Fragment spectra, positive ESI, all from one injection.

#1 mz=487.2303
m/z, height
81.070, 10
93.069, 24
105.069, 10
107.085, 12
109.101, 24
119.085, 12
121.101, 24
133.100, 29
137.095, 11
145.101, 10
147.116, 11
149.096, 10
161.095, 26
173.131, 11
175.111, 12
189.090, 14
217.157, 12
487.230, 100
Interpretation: Fragments with one fitting formula: 173.131 C13H17+, 149.096 C10H13O+, 147.116 C11H15+, 145.101 C11H13+, 137.095 C9H13O+, 133.100 C10H13+, 121.101 C9H13+, 119.085 C9H11+, 109.101 C8H13+, 107.085 C8H11+, 105.069 C8H9+, 93.069 C7H9+, 81.070 C6H9+. No formula scored well. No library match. RT = 523 s

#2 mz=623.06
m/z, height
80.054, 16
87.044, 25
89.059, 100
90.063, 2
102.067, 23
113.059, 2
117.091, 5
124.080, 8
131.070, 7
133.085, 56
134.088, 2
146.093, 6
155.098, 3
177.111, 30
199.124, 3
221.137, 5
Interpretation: Fragments with one fitting formula: 133.085 C6H13O3+, 131.070 C6H11O3+, 117.091 C6H13O2+, 89.059 C4H9O2+, 87.044 C4H7O2+. Commonly read as 133.085 (polyethylene glycol unit), 89.059 (polyethylene glycol unit), though other structures fit. No formula scored well. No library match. RT = 446 s

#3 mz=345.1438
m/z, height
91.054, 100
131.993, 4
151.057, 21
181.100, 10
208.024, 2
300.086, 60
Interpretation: Fragments with one fitting formula: 91.054 C7H7+. Commonly read as 91.054 (benzyl or tropylium), though other structures fit. No formula scored well. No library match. RT = 492 s

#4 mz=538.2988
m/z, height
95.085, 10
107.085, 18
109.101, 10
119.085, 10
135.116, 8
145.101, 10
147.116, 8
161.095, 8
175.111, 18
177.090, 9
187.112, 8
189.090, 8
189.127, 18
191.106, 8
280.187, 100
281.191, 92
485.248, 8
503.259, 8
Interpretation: Fragments with one fitting formula: 147.116 C11H15+, 145.101 C11H13+, 135.116 C10H15+, 119.085 C9H11+, 109.101 C8H13+, 107.085 C8H11+, 95.085 C7H11+. No formula scored well. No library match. RT = 544 s

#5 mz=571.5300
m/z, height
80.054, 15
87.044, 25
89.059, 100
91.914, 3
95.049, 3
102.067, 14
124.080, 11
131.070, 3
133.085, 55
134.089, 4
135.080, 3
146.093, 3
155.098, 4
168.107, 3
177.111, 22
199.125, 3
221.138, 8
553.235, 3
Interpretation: Fragments with one fitting formula: 133.085 C6H13O3+, 89.059 C4H9O2+, 87.044 C4H7O2+. Commonly read as 133.085 (polyethylene glycol unit), 89.059 (polyethylene glycol unit), though other structures fit. No formula scored well. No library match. RT = 439 s

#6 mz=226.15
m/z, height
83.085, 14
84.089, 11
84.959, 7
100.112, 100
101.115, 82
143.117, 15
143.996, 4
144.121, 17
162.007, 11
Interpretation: Fragments with one fitting formula: 143.117 C7H15N2O+. No formula scored well. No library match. RT = 507 s

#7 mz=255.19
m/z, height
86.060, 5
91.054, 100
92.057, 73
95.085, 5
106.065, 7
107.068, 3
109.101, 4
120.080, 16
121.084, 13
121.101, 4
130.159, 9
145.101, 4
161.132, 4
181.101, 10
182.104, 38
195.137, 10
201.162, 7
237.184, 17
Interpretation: Fragments with one fitting formula: 130.159 C8H20N+. No formula scored well. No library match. RT = 581 s

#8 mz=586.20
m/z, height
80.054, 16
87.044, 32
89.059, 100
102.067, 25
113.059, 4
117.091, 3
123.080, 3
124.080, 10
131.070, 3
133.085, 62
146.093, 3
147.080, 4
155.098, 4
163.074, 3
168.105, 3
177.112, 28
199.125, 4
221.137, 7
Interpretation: Fragments with one fitting formula: 133.085 C6H13O3+, 89.059 C4H9O2+, 87.044 C4H7O2+. Commonly read as 133.085 (polyethylene glycol unit), 89.059 (polyethylene glycol unit), though other structures fit. No formula scored well. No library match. RT = 441 s

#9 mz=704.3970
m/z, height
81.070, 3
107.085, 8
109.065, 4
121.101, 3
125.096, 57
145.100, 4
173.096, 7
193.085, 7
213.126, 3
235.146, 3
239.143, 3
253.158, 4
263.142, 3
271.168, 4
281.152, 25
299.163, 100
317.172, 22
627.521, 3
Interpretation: Fragments with one fitting formula: 125.096 C8H13O+, 107.085 C8H11+. No formula scored well. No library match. RT = 577 s

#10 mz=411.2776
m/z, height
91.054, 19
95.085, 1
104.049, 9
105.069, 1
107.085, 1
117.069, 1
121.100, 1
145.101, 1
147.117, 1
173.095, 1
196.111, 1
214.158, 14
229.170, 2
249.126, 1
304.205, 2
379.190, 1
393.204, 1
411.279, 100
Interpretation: Fragments with one fitting formula: 147.117 C11H15+, 117.069 C9H9+, 107.085 C8H11+, 105.069 C8H9+, 104.049 C7H6N+, 95.085 C7H11+, 91.054 C7H7+. Commonly read as 91.054 (benzyl or tropylium), though other structures fit. No formula scored well. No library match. RT = 600 s

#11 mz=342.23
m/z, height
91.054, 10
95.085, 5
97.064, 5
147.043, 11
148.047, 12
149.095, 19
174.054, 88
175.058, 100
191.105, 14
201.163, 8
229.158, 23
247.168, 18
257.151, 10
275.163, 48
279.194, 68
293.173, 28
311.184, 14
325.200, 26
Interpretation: Fragments with one fitting formula: 149.095 C10H13O+, 97.064 C6H9O+, 91.054 C7H7+. No formula scored well. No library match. RT = 600 s

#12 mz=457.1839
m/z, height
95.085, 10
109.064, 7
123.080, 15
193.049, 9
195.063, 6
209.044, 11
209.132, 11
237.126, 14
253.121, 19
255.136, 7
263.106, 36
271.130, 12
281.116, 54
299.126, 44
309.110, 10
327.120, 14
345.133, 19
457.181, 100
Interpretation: Fragments with one fitting formula: 123.080 C8H11O+, 109.064 C7H9O+, 95.085 C7H11+. No formula scored well. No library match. RT = 572 s

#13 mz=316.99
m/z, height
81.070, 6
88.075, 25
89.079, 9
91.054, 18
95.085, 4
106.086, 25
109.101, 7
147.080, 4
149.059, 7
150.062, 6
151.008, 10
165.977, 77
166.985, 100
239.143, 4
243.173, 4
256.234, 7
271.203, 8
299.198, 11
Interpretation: Fragments with one fitting formula: 109.101 C8H13+, 106.086 C4H12NO2+, 91.054 C7H7+, 88.075 C4H10NO+, 81.070 C6H9+. Commonly read as 91.054 (benzyl or tropylium), though other structures fit. No formula scored well. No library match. RT = 593 s

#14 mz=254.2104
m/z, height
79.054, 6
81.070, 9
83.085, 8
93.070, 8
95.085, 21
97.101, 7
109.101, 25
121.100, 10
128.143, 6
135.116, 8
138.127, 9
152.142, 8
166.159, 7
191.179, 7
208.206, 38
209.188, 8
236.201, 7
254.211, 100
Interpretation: Fragments with one fitting formula: 166.159 C11H20N+, 152.142 C10H18N+, 138.127 C9H16N+, 135.116 C10H15+, 128.143 C8H18N+, 121.100 C9H13+, 109.101 C8H13+, 97.101 C7H13+, 95.085 C7H11+, 93.070 C7H9+, 83.085 C6H11+, 81.070 C6H9+, 79.054 C6H7+. No formula scored well. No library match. RT = 529 s

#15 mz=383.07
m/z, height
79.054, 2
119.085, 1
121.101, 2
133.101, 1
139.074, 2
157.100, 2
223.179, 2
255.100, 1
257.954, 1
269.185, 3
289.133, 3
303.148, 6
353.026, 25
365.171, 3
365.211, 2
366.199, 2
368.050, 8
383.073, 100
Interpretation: Fragments with one fitting formula: 157.100 C12H13+, 133.101 C10H13+, 121.101 C9H13+, 119.085 C9H11+, 79.054 C6H7+. No formula scored well. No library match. RT = 492 s

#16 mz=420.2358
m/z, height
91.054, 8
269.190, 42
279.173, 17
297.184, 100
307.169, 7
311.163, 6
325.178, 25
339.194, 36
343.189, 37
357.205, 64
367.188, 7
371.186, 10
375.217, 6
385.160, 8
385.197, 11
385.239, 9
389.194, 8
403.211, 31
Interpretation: Fragments with one fitting formula: 91.054 C7H7+. No formula scored well. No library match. RT = 528 s

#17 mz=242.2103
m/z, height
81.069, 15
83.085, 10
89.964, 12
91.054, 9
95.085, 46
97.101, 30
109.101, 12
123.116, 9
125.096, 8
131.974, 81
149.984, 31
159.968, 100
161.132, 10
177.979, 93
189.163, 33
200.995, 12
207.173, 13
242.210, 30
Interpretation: Fragments with one fitting formula: 125.096 C8H13O+, 123.116 C9H15+, 109.101 C8H13+, 97.101 C7H13+, 95.085 C7H11+, 83.085 C6H11+, 81.069 C6H9+. No formula scored well. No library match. RT = 589 s

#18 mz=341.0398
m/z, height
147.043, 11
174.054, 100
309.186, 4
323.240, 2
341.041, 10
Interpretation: No formula scored well. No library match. RT = 600 s

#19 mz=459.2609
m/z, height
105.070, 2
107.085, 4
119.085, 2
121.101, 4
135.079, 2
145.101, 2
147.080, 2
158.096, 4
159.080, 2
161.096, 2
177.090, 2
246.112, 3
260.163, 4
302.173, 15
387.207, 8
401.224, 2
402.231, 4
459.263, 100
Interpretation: Fragments with one fitting formula: 158.096 C11H12N+, 145.101 C11H13+, 135.079 C9H11O+, 121.101 C9H13+, 119.085 C9H11+, 107.085 C8H11+, 105.070 C8H9+. No formula scored well. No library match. RT = 487 s

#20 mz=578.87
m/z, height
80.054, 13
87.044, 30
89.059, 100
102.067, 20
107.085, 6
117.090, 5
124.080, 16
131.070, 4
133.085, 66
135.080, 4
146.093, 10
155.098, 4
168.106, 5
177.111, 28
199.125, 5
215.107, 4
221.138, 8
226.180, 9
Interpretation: Fragments with one fitting formula: 133.085 C6H13O3+, 117.090 C6H13O2+, 107.085 C8H11+, 89.059 C4H9O2+, 87.044 C4H7O2+. Commonly read as 133.085 (polyethylene glycol unit), 89.059 (polyethylene glycol unit), though other structures fit. No formula scored well. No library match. RT = 440 s

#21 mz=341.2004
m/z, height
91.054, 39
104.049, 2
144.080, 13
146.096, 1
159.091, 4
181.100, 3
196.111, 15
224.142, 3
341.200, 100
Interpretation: Fragments with one fitting formula: 159.091 C10H11N2+, 144.080 C10H10N+, 91.054 C7H7+. Commonly read as 91.054 (benzyl or tropylium), though other structures fit. No formula scored well. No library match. RT = 530 s

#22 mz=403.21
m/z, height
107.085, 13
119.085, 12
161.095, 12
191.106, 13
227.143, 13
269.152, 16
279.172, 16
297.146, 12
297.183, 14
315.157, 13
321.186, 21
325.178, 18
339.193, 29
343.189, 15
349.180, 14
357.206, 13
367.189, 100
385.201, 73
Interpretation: Fragments with one fitting formula: 119.085 C9H11+, 107.085 C8H11+. No formula scored well. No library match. RT = 462 s

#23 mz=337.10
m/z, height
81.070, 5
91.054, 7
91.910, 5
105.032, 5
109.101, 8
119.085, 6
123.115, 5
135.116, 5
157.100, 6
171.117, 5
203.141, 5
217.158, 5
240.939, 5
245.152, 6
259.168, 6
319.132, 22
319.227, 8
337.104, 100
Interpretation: Fragments with one fitting formula: 171.117 C13H15+, 157.100 C12H13+, 135.116 C10H15+, 119.085 C9H11+, 109.101 C8H13+, 91.054 C7H7+, 81.070 C6H9+. Commonly read as 91.054 (benzyl or tropylium), though other structures fit. No formula scored well. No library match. RT = 596 s

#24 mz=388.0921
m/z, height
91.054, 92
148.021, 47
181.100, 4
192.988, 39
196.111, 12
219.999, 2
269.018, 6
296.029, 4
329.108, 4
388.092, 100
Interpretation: Fragments with one fitting formula: 91.054 C7H7+. Commonly read as 91.054 (benzyl or tropylium), though other structures fit. No formula scored well. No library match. RT = 515 s

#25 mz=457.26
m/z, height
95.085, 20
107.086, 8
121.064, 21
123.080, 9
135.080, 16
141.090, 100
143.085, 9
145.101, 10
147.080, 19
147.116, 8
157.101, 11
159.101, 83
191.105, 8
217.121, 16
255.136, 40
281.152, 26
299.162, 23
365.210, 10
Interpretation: Fragments with one fitting formula: 159.101 C8H15O3+, 157.101 C12H13+, 147.116 C11H15+, 145.101 C11H13+, 143.085 C11H11+, 141.090 C8H13O2+, 135.080 C9H11O+, 123.080 C8H11O+, 121.064 C8H9O+, 107.086 C8H11+, 95.085 C7H11+. No formula scored well. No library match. RT = 481 s

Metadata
Source given for the study: environmental samples
Acquired on: Q Exactive
Study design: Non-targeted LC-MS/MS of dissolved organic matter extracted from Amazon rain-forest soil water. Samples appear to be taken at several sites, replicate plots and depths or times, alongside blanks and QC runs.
Sample metadata: extract: solid phase extraction (PPL), methanol; setting: Amazon rain-forest soil; method: C18 reverse phase, positive mode, Q Exactive; material: soil dissolved organic matter
Project: Soil DOM
